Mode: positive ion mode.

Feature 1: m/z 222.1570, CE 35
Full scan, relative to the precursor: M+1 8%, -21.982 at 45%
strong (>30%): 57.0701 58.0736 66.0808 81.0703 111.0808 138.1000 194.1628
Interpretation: The ion is C14H21O2+. What was isolated is the M+1 isotope of that ion. RT 13.7 min.

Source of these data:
Species: Vibrio cholerae
Acquired on: Thermo Fusion Orbitrap
Strain: N16961 background
Material: bacterial cells
Method: rp pos
Sample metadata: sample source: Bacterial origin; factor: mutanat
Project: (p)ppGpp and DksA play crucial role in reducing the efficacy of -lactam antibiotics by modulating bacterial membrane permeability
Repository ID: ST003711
